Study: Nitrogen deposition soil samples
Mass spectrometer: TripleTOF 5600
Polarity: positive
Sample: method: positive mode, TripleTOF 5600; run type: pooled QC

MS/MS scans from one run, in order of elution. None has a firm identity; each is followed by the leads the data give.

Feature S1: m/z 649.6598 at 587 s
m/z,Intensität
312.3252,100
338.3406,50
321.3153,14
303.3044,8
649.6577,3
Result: Best ion formula, uncertain: C42H85N2O2+. (p = 0.62).
Peaks:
  312.3252 C20H42NO+
  321.3153 C22H41O+
  338.3406 C22H44NO+
  649.6577 precursor

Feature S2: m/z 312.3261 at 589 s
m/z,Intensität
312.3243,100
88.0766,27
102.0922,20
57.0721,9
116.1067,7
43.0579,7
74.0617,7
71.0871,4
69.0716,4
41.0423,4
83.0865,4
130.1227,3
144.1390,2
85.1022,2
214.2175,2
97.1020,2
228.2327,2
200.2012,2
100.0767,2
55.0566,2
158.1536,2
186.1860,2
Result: Tentatively Icosanamide, CCCCCCCCCCCCCCCCCCCC(N)=O or a related isomer (C20H41NO, [M+H]+). (p = 0.52).
Peaks:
  69.0716 C5H9+
  71.0871 C5H11+
  74.0617 C3H8NO+
  83.0865 C6H11+
  85.1022 C6H13+
  88.0766 C4H10NO+
  97.1020 C7H13+
  100.0767 C5H10NO+
  102.0922 C5H12NO+
  116.1067 C6H14NO+
  130.1227 C7H16NO+
  144.1390 C8H18NO+
  158.1536 C9H20NO+
  186.1860 C11H24NO+
  200.2012 C12H26NO+
  214.2175 C13H28NO+
  228.2327 C14H30NO+
  312.3243 precursor
Ranked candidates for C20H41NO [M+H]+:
  Icosanamide, CCCCCCCCCCCCCCCCCCCC(N)=O 0.35
  other 0.65

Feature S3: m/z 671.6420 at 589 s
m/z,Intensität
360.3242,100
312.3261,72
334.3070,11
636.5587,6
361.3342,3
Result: Best ion formula, uncertain: C42H84N2NaO2+. (p = 0.65).
Peaks:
  312.3261 C20H42NO+
  334.3070 C20H41NNaO+
Ranked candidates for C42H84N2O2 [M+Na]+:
  N-[1-(icosanoylamino)ethyl]icosanamide, CCCCCCCCCCCCCCCCCCCC(=O)NC(C)NC(=O)CCCCCCCCCCCCCCCCCCC 0.46
  other 0.54

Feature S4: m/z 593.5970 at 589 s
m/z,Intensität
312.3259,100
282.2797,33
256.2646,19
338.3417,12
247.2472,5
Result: Candidate ion formulas, none certain: C38H77N2O2+ 0.58. If right, neutral C38H76N2O2, [M+H]+. If C38H77N2O2+: peaks explained: 338.3417 C22H44NO+, 312.3259 C20H42NO+, 282.2797 C18H36NO+, 256.2646 C16H34NO+.

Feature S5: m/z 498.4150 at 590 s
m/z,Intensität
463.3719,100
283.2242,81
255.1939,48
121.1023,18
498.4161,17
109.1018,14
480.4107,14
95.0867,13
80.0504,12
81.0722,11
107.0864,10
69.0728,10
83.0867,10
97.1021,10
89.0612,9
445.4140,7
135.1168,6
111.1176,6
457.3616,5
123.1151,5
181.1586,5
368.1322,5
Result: Ion formula C29H56NO5+; adduct and structure open.

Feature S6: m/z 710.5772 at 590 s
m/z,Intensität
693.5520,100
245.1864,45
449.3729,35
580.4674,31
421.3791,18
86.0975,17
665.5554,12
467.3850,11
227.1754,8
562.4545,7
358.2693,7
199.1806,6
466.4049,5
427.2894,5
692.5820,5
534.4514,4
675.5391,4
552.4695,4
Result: Best ion formula, uncertain: C39H76N5O6+. (p = 0.65).
Peaks:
  86.0975 C5H12N+
  199.1806 C11H23N2O+
  227.1754 C12H23N2O2+
  245.1864 C12H25N2O3+
  358.2693 C18H36N3O4+
  427.2894 C21H39N4O5+
  466.4049 C27H52N3O3+
  665.5554 C38H73N4O5+
  693.5520 C39H73N4O6+

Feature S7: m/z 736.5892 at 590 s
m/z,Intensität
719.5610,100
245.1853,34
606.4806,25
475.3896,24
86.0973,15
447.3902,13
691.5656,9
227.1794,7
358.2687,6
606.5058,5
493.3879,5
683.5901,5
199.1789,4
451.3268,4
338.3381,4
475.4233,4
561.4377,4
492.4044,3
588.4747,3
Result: Losses from the precursor: NH3 to 719.5610. Fragments with one fitting formula: 86.0973 C5H12N+.

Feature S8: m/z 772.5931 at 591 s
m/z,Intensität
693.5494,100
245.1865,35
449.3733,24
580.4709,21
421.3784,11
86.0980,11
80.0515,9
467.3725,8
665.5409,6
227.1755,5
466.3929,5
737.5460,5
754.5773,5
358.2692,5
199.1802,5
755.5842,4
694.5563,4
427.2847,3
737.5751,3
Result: Fragments with one fitting formula: 86.0980 C5H12N+, 80.0515 C5H6N+.

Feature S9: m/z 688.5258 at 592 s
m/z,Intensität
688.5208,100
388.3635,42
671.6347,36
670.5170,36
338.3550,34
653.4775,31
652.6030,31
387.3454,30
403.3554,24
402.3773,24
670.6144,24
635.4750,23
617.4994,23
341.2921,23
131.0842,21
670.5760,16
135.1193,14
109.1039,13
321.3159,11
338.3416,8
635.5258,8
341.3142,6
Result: Losses from the precursor: H2O to 670.5170.

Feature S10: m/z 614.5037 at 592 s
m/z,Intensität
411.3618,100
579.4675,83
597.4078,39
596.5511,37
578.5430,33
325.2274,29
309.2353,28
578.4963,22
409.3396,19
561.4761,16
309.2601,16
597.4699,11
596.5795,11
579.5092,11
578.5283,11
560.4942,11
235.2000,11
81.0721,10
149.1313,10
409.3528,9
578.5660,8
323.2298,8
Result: Losses from the precursor: H2O + NH3 to 579.4675, HCl to 578.5283.

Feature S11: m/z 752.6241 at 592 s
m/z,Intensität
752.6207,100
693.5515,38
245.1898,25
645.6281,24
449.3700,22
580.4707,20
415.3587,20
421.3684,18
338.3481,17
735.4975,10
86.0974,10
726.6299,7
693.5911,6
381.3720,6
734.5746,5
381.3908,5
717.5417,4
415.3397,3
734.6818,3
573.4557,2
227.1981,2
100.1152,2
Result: Losses from the precursor: C3H9N to 693.5515. Fragments with one fitting formula: 86.0974 C5H12N+. Possible markers: 86.0974 (leucine or isoleucine immonium).

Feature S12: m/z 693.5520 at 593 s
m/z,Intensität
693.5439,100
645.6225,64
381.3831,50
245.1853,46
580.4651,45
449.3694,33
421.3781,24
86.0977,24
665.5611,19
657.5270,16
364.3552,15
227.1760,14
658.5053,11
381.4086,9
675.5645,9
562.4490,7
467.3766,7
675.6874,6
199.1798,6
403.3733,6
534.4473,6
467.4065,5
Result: Losses from the precursor: CO to 665.5611, 2 H2O to 657.5270. Fragments with one fitting formula: 86.0977 C5H12N+. Possible markers: 86.0977 (leucine or isoleucine immonium).

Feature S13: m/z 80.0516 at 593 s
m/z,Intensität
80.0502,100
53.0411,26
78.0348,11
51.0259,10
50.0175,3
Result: Ion formula C5H6N+; adduct and structure open.

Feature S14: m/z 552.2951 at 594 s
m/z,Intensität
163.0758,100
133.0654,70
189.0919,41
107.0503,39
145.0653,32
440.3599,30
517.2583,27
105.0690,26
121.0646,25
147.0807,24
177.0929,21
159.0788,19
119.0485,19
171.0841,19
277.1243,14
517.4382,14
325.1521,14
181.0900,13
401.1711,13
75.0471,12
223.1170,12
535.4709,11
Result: Best ion formula, uncertain: C32H42NO7+. A better scan would help confirm this. (p = 0.77).
Peaks:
  105.0690 C8H9+
  107.0503 C7H7O+
  119.0485 C8H7O+
  121.0646 C8H9O+
  133.0654 C9H9O+
  145.0653 C10H9O+
  147.0807 C10H11O+
  163.0758 C10H11O2+
  177.0929 C11H13O2+
  189.0919 C12H13O2+
  223.1170 C9H19O6+
  277.1243 C19H17O2+
  517.2583 C32H37O6+

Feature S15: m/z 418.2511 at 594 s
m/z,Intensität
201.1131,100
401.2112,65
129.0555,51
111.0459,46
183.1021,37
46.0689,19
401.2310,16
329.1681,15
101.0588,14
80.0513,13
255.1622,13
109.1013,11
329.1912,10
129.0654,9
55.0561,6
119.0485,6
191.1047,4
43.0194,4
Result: Fragments with one fitting formula: 111.0459 C6H7O2+, 80.0513 C5H6N+, 55.0561 C4H7+. Candidate ion formulas, none certain: C26H32N3O2+ 0.09.
